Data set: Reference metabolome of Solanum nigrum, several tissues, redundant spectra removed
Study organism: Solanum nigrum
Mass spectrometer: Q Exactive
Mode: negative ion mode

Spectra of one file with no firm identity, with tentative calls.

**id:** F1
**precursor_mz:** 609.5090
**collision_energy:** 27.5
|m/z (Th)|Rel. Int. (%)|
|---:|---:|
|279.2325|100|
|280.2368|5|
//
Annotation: Tentative composition C37H69O6-.

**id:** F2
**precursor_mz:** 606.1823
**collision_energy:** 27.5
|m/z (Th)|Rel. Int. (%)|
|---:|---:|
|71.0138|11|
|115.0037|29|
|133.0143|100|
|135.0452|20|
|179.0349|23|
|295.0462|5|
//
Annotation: Tentative composition C28H32NO14-. Confidence 0.79.
Peaks:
- 71.0138 C3H3O2-
- 115.0037 C4H3O4-
- 133.0143 C4H5O5-
- 135.0452 C8H7O2-
- 179.0349 C9H7O4-
- 295.0462 C13H11O8-
Chance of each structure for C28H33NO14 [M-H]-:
- 0.13 CC(OC(O)C(O)CC(=O)OC1=CCC2(O)C3Cc4ccc(O)c5c4C2(CCN3C)C1O5)C(=O)OC(CC(=O)O)C(=O)O
- 0.09 CC(OC(O)CC(O)C(=O)OC1=CCC2(O)C3Cc4ccc(O)c5c4C2(CCN3C)C1O5)C(=O)OC(CC(=O)O)C(=O)O
- 0.09 CCC12c3c4ccc(O)c3OC1C(OC(=O)C(O)CC(=O)OC(C)C(=O)OC(CC(=O)O)C(=O)O)=CCC2(O)C(NC)C4
- 0.08 CCC12c3c4ccc(O)c3OC1C(OC(=O)CC(O)C(=O)OC(C)C(=O)OC(CC(=O)O)C(=O)O)=CCC2(O)C(NC)C4
- 0.61 none of these

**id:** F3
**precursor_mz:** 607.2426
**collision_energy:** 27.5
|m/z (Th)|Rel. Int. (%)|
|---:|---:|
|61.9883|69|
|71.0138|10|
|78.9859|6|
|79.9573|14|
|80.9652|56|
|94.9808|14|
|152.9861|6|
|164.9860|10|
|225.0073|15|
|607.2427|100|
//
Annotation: Tentative composition C27H43O13S-. Confidence 0.63.
Peaks:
- 71.0138 C3H3O2-
- 78.9859 CH3O2S-
- 80.9652 HO3S-
- 94.9808 CH3O3S-
- 152.9861 C3H5O5S-
- 164.9860 C4H5O5S-
- 225.0073 C6H9O7S-
- 607.2427 C27H43O13S- precursor

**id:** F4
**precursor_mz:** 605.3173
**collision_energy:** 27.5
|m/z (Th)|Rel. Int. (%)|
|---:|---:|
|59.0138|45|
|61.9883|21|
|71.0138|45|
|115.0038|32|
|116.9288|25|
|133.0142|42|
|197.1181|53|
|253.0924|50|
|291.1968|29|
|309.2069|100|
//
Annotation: The ion is C29H49O13-. Confidence 0.97.
Peaks:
- 59.0138 C2H3O2-
- 71.0138 C3H3O2-
- 115.0038 C4H3O4-
- 133.0142 C4H5O5-
- 197.1181 C11H17O3-
- 291.1968 C18H27O3-

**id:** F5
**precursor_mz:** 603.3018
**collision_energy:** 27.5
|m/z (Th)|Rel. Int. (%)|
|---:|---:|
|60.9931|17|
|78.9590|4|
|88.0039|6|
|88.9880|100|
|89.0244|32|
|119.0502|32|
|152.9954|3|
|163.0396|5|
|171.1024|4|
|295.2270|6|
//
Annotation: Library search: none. No formula scored well. Low-mass fragments fit 119.0502 C8H7O-, 89.0244 C3H5O3-. Commonly read as 89.0244 (lactate), though other structures fit.

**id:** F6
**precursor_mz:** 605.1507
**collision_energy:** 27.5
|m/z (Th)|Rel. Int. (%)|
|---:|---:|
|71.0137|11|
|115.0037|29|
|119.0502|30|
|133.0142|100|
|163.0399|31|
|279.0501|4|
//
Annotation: Tentative composition C28H29O15-. Confidence 0.51.
Peaks:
- 71.0137 C3H3O2-
- 115.0037 C4H3O4-
- 119.0502 C8H7O-
- 133.0142 C4H5O5-
- 163.0399 C9H7O3-

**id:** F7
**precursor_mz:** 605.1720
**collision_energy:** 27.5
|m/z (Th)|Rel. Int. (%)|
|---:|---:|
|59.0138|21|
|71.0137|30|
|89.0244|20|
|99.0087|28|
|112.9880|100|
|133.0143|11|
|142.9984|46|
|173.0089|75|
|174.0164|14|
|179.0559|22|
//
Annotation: Likely formula C25H34O17 ([M-H]-, ion C25H33O17-). Likely class: Organooxygen compounds. Confidence 0.72.
Peaks:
- 59.0138 C2H3O2-
- 71.0137 C3H3O2-
- 89.0244 C3H5O3-
- 99.0087 C4H3O3-
- 112.9880 C4HO4-
- 133.0143 C4H5O5-
- 142.9984 C5H3O5-
- 173.0089 C6H5O6-
- 179.0559 C6H11O6-

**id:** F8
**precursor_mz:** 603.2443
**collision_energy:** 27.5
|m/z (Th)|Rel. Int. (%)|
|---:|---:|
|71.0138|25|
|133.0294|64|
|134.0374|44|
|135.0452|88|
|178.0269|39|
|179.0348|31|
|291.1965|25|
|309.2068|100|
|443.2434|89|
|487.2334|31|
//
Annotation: Likely formula C31H40O12 ([M-H]-, ion C31H39O12-). Confidence 0.87.
Peaks:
- 71.0138 C3H3O2-
- 133.0294 C8H5O2-
- 134.0374 C8H6O2-•
- 135.0452 C8H7O2-
- 178.0269 C9H6O4-•
- 179.0348 C9H7O4-
- 291.1965 C18H27O3-

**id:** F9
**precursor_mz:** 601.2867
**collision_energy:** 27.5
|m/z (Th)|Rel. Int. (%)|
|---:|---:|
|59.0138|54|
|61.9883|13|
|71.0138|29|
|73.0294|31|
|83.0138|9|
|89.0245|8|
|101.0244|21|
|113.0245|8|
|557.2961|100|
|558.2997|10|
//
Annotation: The ion is C29H45O13-. Likely class: Prenol lipids. Confidence 0.99.
Peaks:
- 59.0138 C2H3O2-
- 71.0138 C3H3O2-
- 73.0294 C3H5O2-
- 83.0138 C4H3O2-
- 89.0245 C3H5O3-
- 101.0244 C4H5O3-
- 113.0245 C5H5O3-

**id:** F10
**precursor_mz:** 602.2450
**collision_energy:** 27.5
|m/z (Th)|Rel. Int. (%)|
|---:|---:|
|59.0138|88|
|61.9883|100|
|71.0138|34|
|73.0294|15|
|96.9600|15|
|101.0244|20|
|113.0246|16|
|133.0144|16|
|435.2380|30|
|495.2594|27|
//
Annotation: Tentative composition C27H40NO14-. Confidence 0.51.
Peaks:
- 59.0138 C2H3O2-
- 71.0138 C3H3O2-
- 73.0294 C3H5O2-
- 101.0244 C4H5O3-
- 113.0246 C5H5O3-
- 133.0144 C4H5O5-

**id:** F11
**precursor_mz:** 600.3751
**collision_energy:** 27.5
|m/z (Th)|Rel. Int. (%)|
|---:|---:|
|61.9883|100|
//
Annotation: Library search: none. Candidate ion formulas, none certain: C31H54NO10- (score 0.75, explains 69%).

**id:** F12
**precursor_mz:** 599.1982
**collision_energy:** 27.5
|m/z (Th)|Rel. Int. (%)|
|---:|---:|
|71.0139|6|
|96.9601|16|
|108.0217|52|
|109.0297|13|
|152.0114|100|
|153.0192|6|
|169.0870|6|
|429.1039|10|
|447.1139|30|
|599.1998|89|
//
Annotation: Tentative composition C27H35O15-. Confidence 0.83.
Peaks:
- 71.0139 C3H3O2-
- 108.0217 C6H4O2-•
- 109.0297 C6H5O2-
- 152.0114 C7H4O4-•
- 153.0192 C7H5O4-
- 169.0870 C9H13O3-
- 429.1039 C18H21O12-
- 599.1998 C27H35O15- precursor

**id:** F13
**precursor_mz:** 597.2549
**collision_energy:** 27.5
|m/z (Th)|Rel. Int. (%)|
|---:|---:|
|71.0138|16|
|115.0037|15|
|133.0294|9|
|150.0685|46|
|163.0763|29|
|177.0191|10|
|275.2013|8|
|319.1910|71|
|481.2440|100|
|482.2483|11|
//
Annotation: Tentative composition C29H41O13-. Confidence 0.83.
Peaks:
- 71.0138 C3H3O2-
- 115.0037 C4H3O4-
- 133.0294 C8H5O2-
- 150.0685 C9H10O2-•
- 163.0763 C10H11O2-
- 177.0191 C9H5O4-
- 481.2440 C25H37O9-

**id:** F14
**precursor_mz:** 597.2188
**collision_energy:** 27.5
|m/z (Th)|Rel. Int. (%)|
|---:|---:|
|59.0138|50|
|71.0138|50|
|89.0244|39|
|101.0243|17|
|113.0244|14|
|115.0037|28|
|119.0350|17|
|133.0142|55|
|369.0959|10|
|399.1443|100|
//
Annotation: Likely formula C28H38O14 ([M-H]-, ion C28H37O14-). Confidence 0.93.
Peaks:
- 59.0138 C2H3O2-
- 71.0138 C3H3O2-
- 89.0244 C3H5O3-
- 101.0243 C4H5O3-
- 113.0244 C5H5O3-
- 115.0037 C4H3O4-
- 119.0350 C4H7O4-
- 133.0142 C4H5O5-
Chance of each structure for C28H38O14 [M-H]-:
- 0.09 COc1cc(C2OCC(C(OC3OC(CO)C(O)C(O)C3O)c3cc(OC)c(O)c(OC)c3)C2CO)cc(OC)c1O (in silico)
- 0.06 COc1cc(C(O)C2COC(c3cc(OC)c(O)c(OC)c3)C2COC2OC(CO)C(O)C(O)C2O)cc(OC)c1O (in silico)
- 0.04 ligraminol B, COc1cc(C2OC(c3cc(OC)c(O)c(OC)c3)C(COC3OC(CO)C(O)C(O)C3O)C2CO)cc(OC)c1O
- 0.81 none of these

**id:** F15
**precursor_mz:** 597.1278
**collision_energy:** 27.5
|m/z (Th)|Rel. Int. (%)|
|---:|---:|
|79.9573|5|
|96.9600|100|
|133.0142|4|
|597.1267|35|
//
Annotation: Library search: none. Candidate ion formulas, none certain: C26H29O14S- (score 0.13, explains 96%).

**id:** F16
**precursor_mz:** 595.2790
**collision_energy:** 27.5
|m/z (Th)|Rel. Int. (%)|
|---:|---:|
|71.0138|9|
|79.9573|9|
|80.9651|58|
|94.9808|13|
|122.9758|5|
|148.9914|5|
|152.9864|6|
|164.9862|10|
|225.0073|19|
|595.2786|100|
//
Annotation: Tentatively the lipid SQMG 18:2;O (C27H48O12S, [M-H]-). Confidence 0.51.
Peaks:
- 71.0138 C3H3O2-
- 80.9651 HO3S-
- 94.9808 CH3O3S-
- 122.9758 C2H3O4S-
- 148.9914 C4H5O4S-
- 152.9864 C3H5O5S-
- 164.9862 C4H5O5S-
- 225.0073 C6H9O7S-
- 595.2786 C27H47O12S- precursor

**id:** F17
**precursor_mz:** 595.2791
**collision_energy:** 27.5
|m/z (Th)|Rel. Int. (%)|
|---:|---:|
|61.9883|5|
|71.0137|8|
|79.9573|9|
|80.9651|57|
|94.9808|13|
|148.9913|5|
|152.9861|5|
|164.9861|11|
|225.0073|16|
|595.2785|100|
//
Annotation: Tentatively the lipid SQMG 18:2;O (C27H48O12S, [M-H]-). Confidence 0.51.
Peaks:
- 71.0137 C3H3O2-
- 80.9651 HO3S-
- 94.9808 CH3O3S-
- 148.9913 C4H5O4S-
- 152.9861 C3H5O5S-
- 164.9861 C4H5O5S-
- 225.0073 C6H9O7S-
- 595.2785 C27H47O12S- precursor

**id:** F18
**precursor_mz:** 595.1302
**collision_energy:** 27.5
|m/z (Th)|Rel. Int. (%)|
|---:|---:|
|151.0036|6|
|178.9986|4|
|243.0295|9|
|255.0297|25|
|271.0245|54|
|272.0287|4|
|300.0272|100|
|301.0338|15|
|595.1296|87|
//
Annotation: Likely formula C26H28O16 ([M-H]-, ion C26H27O16-).

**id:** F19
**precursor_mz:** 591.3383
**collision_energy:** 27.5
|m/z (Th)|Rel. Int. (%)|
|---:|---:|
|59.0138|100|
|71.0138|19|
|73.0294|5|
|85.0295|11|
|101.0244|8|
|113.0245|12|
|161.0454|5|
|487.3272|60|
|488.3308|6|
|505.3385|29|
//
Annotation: Likely formula C29H52O12 ([M-H]-, ion C29H51O12-). Confidence 0.90.
Peaks:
- 59.0138 C2H3O2-
- 71.0138 C3H3O2-
- 73.0294 C3H5O2-
- 85.0295 C4H5O2-
- 101.0244 C4H5O3-
- 113.0245 C5H5O3-
- 161.0454 C6H9O5-
- 505.3385 C26H49O9- loss of C3H2O3

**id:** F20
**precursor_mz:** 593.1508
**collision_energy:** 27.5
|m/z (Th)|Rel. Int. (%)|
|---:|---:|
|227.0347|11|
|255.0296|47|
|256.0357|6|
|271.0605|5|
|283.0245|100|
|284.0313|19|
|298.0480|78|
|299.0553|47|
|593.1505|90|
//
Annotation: The ion is C27H29O15-.

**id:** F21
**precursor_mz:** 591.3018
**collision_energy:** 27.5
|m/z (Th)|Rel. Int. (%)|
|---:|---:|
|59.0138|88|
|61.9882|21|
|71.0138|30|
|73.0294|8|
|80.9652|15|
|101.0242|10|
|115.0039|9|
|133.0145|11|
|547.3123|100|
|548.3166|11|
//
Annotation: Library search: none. No formula scored well. Mass differences fit CO2 to 547.3123. Low-mass fragments fit 115.0039 C4H3O4-, 101.0242 C4H5O3-, 73.0294 C3H5O2-, 71.0138 C3H3O2-, 59.0138 C2H3O2-.

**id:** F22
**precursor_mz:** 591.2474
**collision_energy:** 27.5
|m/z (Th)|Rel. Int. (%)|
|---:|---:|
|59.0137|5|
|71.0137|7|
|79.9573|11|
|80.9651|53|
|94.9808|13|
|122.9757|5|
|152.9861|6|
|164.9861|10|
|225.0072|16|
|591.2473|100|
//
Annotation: Likely formula C27H44O12S ([M-H]-, ion C27H43O12S-). Confidence 0.77.
Peaks:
- 59.0137 C2H3O2-
- 71.0137 C3H3O2-
- 80.9651 HO3S-
- 94.9808 CH3O3S-
- 122.9757 C2H3O4S-
- 152.9861 C3H5O5S-
- 164.9861 C4H5O5S-
- 225.0072 C6H9O7S-
- 591.2473 C27H43O12S- precursor

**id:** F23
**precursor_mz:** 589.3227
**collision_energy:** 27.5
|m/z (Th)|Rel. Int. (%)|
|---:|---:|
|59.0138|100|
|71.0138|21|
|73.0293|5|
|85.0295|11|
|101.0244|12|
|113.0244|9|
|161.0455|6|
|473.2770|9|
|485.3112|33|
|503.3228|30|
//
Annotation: Likely formula C29H50O12 ([M-H]-, ion C29H49O12-). Confidence 0.85.
Peaks:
- 59.0138 C2H3O2-
- 71.0138 C3H3O2-
- 73.0293 C3H5O2-
- 85.0295 C4H5O2-
- 101.0244 C4H5O3-
- 113.0244 C5H5O3-
- 161.0455 C6H9O5-
- 473.2770 C24H41O9-
- 503.3228 C26H47O9- loss of C3H2O3

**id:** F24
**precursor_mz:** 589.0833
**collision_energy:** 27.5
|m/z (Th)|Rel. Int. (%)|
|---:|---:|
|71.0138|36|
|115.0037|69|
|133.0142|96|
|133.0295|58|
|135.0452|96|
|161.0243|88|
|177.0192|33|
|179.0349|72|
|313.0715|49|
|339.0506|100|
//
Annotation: Likely formula C26H22O16 ([M-H]-, ion C26H21O16-). Confidence 0.98.
Peaks:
- 71.0138 C3H3O2-
- 115.0037 C4H3O4-
- 133.0142 C4H5O5-
- 133.0295 C8H5O2-
- 135.0452 C8H7O2-
- 161.0243 C9H5O3-
- 177.0192 C9H5O4-
- 179.0349 C9H7O4-

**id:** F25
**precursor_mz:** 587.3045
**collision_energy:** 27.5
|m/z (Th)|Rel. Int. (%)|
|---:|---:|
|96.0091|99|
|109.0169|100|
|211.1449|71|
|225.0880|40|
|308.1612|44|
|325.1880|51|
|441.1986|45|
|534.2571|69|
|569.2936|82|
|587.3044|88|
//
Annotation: Tentative composition C25H43N6O10-. Confidence 0.58.
Peaks:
- 96.0091 C4H2NO2-
- 109.0169 C5H3NO2-•
- 211.1449 C11H19N2O2-
- 225.0880 C10H13N2O4-
- 308.1612 C13H20N6O3-•
- 534.2571 C25H36N5O8- loss of 2 H2O + NH3
- 587.3044 C25H43N6O10- precursor
Chance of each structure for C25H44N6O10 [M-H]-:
- 0.15 CC(C)CC(NC(=O)C(N)CC(=O)O)C(=O)NC(C(=O)NC(CC(=O)O)C(=O)NC(CCCCN)C(=O)O)C(C)C
- 0.08 CCC(C)C(NC(=O)C(N)C(C)C)C(=O)NC(CC(=O)O)C(=O)NC(CC(=O)O)C(=O)NC(CCCCN)C(=O)O
- 0.77 none of these

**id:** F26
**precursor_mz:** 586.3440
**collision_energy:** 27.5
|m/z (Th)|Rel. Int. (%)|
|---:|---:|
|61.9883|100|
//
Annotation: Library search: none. Candidate ion formulas, none certain: C26H52NO13- (score 0.54, explains 100%); C30H54NO6P2- (score 0.42, explains 100%).

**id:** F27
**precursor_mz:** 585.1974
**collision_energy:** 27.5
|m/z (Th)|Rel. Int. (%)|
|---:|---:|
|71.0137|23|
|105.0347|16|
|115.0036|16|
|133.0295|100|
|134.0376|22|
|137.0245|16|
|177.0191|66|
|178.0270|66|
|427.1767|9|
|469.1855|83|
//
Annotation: Tentative composition C30H33O12-. Confidence 0.51.
Peaks:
- 71.0137 C3H3O2-
- 105.0347 C7H5O-
- 115.0036 C4H3O4-
- 133.0295 C8H5O2-
- 134.0376 C8H6O2-•
- 137.0245 C7H5O3-
- 177.0191 C9H5O4-
- 178.0270 C9H6O4-•
- 427.1767 C24H27O7-

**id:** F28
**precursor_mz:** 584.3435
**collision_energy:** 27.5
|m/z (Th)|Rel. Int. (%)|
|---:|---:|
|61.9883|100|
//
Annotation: Tentative composition C30H50NO10-. Confidence 0.57.

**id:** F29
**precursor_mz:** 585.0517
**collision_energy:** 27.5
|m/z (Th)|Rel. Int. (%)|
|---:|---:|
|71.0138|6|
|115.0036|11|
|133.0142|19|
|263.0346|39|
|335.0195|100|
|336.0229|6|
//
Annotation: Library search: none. No formula scored well. Low-mass fragments fit 115.0036 C4H3O4-, 71.0138 C3H3O2-.

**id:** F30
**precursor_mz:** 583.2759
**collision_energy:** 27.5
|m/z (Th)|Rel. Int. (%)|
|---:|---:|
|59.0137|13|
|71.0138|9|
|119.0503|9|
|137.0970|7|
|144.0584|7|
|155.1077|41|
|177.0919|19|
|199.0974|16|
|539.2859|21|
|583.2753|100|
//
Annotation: Tentative composition C29H43O12-. Confidence 0.89.
Peaks:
- 59.0137 C2H3O2-
- 71.0138 C3H3O2-
- 119.0503 C8H7O-
- 137.0970 C9H13O-
- 144.0584 C10H8O-•
- 155.1077 C9H15O2-
- 177.0919 C11H13O2-
- 199.0974 C10H15O4-
- 539.2859 C28H43O10- loss of CO2
- 583.2753 C29H43O12- precursor
